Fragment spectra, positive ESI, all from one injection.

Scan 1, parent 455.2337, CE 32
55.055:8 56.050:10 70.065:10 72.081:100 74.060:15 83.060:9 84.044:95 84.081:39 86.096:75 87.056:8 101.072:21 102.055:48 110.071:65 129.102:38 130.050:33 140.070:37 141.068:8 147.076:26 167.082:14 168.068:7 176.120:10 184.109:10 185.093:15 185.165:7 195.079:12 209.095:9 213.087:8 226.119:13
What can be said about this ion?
By mass alone: 167.082 C8H11N2O2+, 147.076 C5H11N2O3+, 140.070 C7H10NO2+, 130.050 C5H8NO3+, 129.102 C6H13N2O+, 110.071 C5H8N3+, 102.055 C4H8NO2+, 101.072 C4H9N2O+, 87.056 C3H7N2O+, 86.096 C5H12N+, 84.081 C5H10N+, 84.044 C4H6NO+, 83.060 C4H7N2+, 74.060 C3H8NO+, 72.081 C4H10N+, 70.065 C4H8N+, 56.050 C3H6N+, 55.055 C4H7+. The spectrum may be mixed. Observed at 5.4 min.

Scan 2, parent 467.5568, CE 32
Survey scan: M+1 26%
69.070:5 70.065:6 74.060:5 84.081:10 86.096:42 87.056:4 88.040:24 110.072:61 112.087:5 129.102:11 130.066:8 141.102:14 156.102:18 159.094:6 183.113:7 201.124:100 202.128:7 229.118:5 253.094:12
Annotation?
By mass alone: 156.102 C8H14NO2+, 141.102 C7H13N2O+, 130.066 C9H8N+, 129.102 C6H13N2O+, 112.087 C5H10N3+, 110.072 C5H8N3+, 88.040 C3H6NO2+, 86.096 C5H12N+, 84.081 C5H10N+, 70.065 C4H8N+, 69.070 C5H9+. Observed at 5.4 min.

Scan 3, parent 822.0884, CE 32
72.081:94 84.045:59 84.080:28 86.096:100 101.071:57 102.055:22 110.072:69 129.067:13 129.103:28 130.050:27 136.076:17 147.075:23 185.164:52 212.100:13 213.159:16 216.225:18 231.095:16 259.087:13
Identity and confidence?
By mass alone: 136.076 C8H10NO+, 130.050 C5H8NO3+, 129.103 C6H13N2O+, 102.055 C4H8NO2+, 101.071 C4H9N2O+, 86.096 C5H12N+, 84.080 C5H10N+, 84.045 C4H6NO+, 72.081 C4H10N+. The spectrum may be mixed. Observed at 5.4 min.

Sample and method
Organism or sample type: Homo sapiens
Instrument: Thermo Q Exactive HF-X Orbitrap
Preparation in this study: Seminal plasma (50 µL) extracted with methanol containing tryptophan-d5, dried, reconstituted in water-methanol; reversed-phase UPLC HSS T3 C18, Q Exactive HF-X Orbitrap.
Sample: material: seminal plasma; birth outcome: Live birth; clinical group: normal semen quality; seminal quality: NSQ
Dataset: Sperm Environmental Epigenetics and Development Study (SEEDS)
